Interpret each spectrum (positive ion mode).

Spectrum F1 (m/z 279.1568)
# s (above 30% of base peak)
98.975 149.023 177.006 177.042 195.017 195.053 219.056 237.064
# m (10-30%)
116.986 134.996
Ion C16H23O4+, likely [M+H]+ of C16H22O4; structure open. Much of the strong signal is not assigned to this ion. Eluted at 9.5 min.

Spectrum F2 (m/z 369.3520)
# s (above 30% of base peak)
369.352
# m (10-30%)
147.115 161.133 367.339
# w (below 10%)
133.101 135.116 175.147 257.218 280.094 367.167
Ion formula C27H45+; adduct and structure open. This scan alone may not settle the call. Eluted at 9.5 min.

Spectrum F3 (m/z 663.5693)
# s (above 30% of base peak)
369.352 [C27H45+]
# m (10-30%)
149.023 [C8H5O3+] 277.216 [C18H29O2+] 295.227 [C18H31O3+] 391.283 515.417 663.569 [C45H75O3+ (precursor)]
# w (below 10%)
161.134 [C12H17+] 329.215 532.387
Ion C45H75O3+, likely [M+H]+ of C45H74O3; structure open. Class: Steroids and steroid derivatives. (p = 0.96). Eluted at 9.5 min.
Ranked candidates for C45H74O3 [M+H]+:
CCCCCc1oc(CCCCCCC(=O)OC2CCC3(C)C(=CCC4C3CCC3(C)C(C(C)CCCC(C)C)CCC43)C2)c(C)c1C, p=0.14
something else, p=0.86

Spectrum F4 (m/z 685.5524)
# s (above 30% of base peak)
369.352 685.555 [C45H74NaO3+ (precursor)]
# m (10-30%)
295.227 317.209 663.573
# w (below 10%)
161.131 215.178 277.217 [C18H29O2+] 515.412 532.439
Ion C45H74NaO3+, likely [M+Na]+ of C45H74O3; structure open. Class: Steroids and steroid derivatives. (p = 0.79). Eluted at 9.5 min.

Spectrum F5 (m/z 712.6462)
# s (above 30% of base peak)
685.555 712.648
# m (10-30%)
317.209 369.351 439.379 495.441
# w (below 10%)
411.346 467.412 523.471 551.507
Ion formula probably C43H86NO6+. This scan alone may not settle the call. Eluted at 9.5 min.

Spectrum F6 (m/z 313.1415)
# s (above 30% of base peak)
91.055 [C7H7+] 149.025 [C8H5O3+] 205.088 [C12H13O3+]
# m (10-30%)
165.107
[M+H]+ of C19H20O4; probably Benzyl butyl phthalate, CCCCOC(=O)c1ccccc1C(=O)OCc1ccccc1 or a near isomer. Class: Benzene and substituted derivatives. (p = 0.81). Eluted at 9.6 min.
Ranked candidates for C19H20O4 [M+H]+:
Benzyl butyl phthalate, CCCCOC(=O)c1ccccc1C(=O)OCc1ccccc1, p=0.45
something else, p=0.55

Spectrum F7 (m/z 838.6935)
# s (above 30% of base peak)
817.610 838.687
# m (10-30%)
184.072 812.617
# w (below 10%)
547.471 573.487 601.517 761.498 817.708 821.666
Ion formula probably C53H92NO6+. Eluted at 9.6 min.

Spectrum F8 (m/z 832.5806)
# s (above 30% of base peak)
832.581 [C46H84NNaO8P+ (precursor)]
# m (10-30%)
184.073 649.517 773.508 [C43H75NaO8P+]
# w (below 10%)
59.062 124.998 549.484 575.502 627.527 772.505
Ion formula probably C46H84NNaO8P+. Class: Glycerophospholipids. (p = 0.61). Eluted at 9.6 min.

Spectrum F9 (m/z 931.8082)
# s (above 30% of base peak)
890.776 [C55H104NO7+] 931.807 [C57H107N2O7+ (precursor)]
# m (10-30%)
591.498
# w (below 10%)
59.063 569.455 [C32H61N2O6+] 575.501 577.519 603.535 617.515 873.752 [C55H101O7+]
Ion formula probably C57H107N2O7+. This ion alone may not settle the call. (p = 0.73). Eluted at 9.6 min.

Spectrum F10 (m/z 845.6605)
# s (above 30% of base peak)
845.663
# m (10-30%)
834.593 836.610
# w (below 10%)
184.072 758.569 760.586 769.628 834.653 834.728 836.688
Ion formula C53H90NaO6+; adduct and structure open. This ion alone may not settle the call. Eluted at 9.7 min.

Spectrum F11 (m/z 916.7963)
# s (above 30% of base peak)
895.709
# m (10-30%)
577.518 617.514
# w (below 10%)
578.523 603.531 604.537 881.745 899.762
Ion formula probably C57H106NO7+. This scan alone may not settle the call. Much of the strong signal is not assigned to this ion. Eluted at 9.7 min.

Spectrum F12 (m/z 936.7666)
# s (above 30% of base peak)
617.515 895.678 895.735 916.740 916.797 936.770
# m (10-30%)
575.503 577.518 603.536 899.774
Ion formula probably C57H103NNaO7+. This ion alone may not settle the call. Eluted at 9.7 min.

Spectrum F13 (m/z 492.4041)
# s (above 30% of base peak)
102.128
# m (10-30%)
445.367 [C29H49O3+] 492.405 [C30H54NO4+ (precursor)]
# w (below 10%)
149.023 [C8H5O3+]
Ion formula probably C30H54NO4+. (p = 0.81). Eluted at 9.7 min.

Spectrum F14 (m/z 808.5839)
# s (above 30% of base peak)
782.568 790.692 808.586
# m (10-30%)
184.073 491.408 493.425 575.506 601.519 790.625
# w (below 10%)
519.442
Ion formula C44H84NNaO8P+; adduct and structure open. This scan alone may not settle the call. (p = 0.96). Eluted at 9.7 min.

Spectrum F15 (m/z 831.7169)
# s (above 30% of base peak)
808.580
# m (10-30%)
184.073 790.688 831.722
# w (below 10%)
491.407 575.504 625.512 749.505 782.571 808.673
Ion formula probably C51H95N2O6+. This ion alone may not settle the call. Much of the strong signal is not assigned to this ion. Eluted at 9.7 min.

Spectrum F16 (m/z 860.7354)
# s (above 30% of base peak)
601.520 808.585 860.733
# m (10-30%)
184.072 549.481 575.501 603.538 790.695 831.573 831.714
Ion formula probably C53H98NO7+. This scan alone may not settle the call. Eluted at 9.7 min.

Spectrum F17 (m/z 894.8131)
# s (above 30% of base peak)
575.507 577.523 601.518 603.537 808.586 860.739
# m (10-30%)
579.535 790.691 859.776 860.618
Ion formula probably C55H108NO7+. This scan alone may not settle the call. Eluted at 9.7 min.

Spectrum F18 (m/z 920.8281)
# s (above 30% of base peak)
603.536 [C39H71O4+] 885.788 [C57H105O6+] 894.737 920.825 [C57H110NO7+ (precursor)]
# m (10-30%)
577.518 [C37H69O4+] 601.520 605.552 [C39H73O4+] 860.729 903.804 [C57H107O7+]
# w (below 10%)
575.507 [C37H67O4+]
Ion formula probably C57H110NO7+. Eluted at 9.7 min.

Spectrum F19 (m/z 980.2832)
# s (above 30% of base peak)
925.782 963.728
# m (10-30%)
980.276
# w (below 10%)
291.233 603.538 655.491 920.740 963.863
Reads as siloxane background ion. This scan alone may not settle the call. (p = 0.89). Eluted at 9.7 min.

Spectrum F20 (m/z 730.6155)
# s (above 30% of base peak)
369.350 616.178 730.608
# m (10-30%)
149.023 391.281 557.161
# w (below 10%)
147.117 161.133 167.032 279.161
Ion formula probably C49H80NO3+. This scan alone may not settle the call. Much of the strong signal is not assigned to this ion. Eluted at 9.7 min.

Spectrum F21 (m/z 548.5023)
# s (above 30% of base peak)
149.060 [C9H9O2+] 419.353 [C27H47O3+] 475.418 [C31H55O3+] 548.506 [C35H66NO3+ (precursor)]
# m (10-30%)
107.050 [C7H7O+] 167.071 [C9H11O3+] 205.117 313.236 468.392 531.396
[M+NH4]+ of C35H62O3; probably Irganox 1076, CCCCCCCCCCCCCCCCCCOC(=O)CCc1cc(C(C)(C)C)c(O)c(C(C)(C)C)c1 or a near isomer. Class: Fatty Acyls. (p = 0.85). Eluted at 9.8 min.
Ranked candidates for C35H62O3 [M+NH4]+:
Irganox 1076, CCCCCCCCCCCCCCCCCCOC(=O)CCc1cc(C(C)(C)C)c(O)c(C(C)(C)C)c1, p=0.38
octadecyl 3-(2,3-ditert-butyl-4-hydroxyphenyl)propanoate, CCCCCCCCCCCCCCCCCCOC(=O)CCc1ccc(O)c(C(C)(C)C)c1C(C)(C)C, p=0.03
something else, p=0.59

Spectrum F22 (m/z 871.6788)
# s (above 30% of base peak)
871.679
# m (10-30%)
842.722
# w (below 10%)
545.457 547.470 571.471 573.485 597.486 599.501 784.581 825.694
Ion formula probably C55H92NaO6+. Eluted at 9.8 min.

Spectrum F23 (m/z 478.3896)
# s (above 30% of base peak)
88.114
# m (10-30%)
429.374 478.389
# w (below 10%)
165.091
Ion formula probably C29H52NO4+. Eluted at 9.8 min.

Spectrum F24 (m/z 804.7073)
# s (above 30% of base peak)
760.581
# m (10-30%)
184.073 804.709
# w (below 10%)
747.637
Ion formula probably C50H94NO6+. Much of the strong signal is not assigned to this ion. Eluted at 9.8 min.

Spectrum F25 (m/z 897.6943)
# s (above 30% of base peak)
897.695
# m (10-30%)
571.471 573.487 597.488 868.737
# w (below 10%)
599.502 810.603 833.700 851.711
Ion formula C57H94NaO6+; adduct and structure open. This ion alone may not settle the call. (p = 0.93). Eluted at 9.8 min.

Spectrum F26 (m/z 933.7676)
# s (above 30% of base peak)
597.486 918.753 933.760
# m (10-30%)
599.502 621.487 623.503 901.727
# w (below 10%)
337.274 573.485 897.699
Ion formula probably C59H101N2O6+. This ion alone may not settle the call. Eluted at 9.8 min.

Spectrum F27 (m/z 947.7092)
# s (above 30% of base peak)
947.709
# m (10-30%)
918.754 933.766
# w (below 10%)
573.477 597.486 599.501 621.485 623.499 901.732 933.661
Ion formula probably C61H96NaO6+. This scan alone may not settle the call. Eluted at 9.8 min.

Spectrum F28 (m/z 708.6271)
# s (above 30% of base peak)
369.351 [C27H45+] 708.626 [C47H82NO3+ (precursor)]
# m (10-30%)
706.616
# w (below 10%)
243.211 [C18H27+] 370.352 383.329 [C27H43O+] 673.583
Ion C47H82NO3+, likely [M+NH4]+ of C47H78O3; structure open. Class: Steroids and steroid derivatives. (p = 0.89). Eluted at 9.9 min.

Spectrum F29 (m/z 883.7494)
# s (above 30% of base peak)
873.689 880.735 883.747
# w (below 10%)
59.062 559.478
Ion formula probably C55H99N2O6+. This ion alone may not settle the call. Much of the strong signal is not assigned to this ion. Eluted at 9.9 min.

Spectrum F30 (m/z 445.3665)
# s (above 30% of base peak)
445.366 [C29H49O3+ (precursor)]
# m (10-30%)
139.076 [C8H11O2+] 227.180 [C17H23+] 289.300 427.357 [C29H47O2+]
# w (below 10%)
137.063 193.085 [C11H13O3+] 193.196 [C14H25+] 217.121 [C14H17O2+] 307.302 [C21H39O+]
Ion formula C29H49O3+; adduct and structure open. This scan alone may not settle the call. (p = 0.96). Eluted at 9.9 min.
Ranked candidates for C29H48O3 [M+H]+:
CC(=CCC1=C(C)C(=O)C2(C)OC2(C)C1=O)CCCC(C)CCCC(C)CCCC(C)C, p=0.07
Cc1c(C)c2c(c(C=O)c1O)CCC(C)(CCCC(C)CCCC(C)CCCC(C)C)O2, p=0.03
something else, p=0.90

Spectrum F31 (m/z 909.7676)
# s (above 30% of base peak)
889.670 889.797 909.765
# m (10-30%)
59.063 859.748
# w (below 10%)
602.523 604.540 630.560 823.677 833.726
Ion formula C57H101N2O6+; adduct and structure open. This ion alone may not settle the call. Eluted at 9.9 min.

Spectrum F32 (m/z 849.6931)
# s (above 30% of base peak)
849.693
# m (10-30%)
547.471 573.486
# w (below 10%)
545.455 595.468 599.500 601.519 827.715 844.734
Ion formula probably C53H94NaO6+. (p = 0.67). Eluted at 9.9 min.

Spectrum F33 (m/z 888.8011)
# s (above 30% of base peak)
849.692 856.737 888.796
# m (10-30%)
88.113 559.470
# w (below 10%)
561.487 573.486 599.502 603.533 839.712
Ion formula probably C56H106NO6+. Eluted at 10.0 min.

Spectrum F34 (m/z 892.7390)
# s (above 30% of base peak)
888.796 892.738 [C57H98NO6+ (precursor)]
# m (10-30%)
577.518 [C37H69O4+] 875.709 [C57H95O6+]
# w (below 10%)
571.472 [C37H63O4+] 601.519 [C39H69O4+] 603.534 [C39H71O4+] 625.520 [C41H69O4+] 849.696 [C55H93O6+] 856.739
Ion formula probably C57H98NO6+. (p = 0.80). Eluted at 10.0 min.

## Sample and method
Species: Mus musculus
This injection: time: 10 months; treatment: maternal Mediterranean diet plus BPA; material: plasma
Study: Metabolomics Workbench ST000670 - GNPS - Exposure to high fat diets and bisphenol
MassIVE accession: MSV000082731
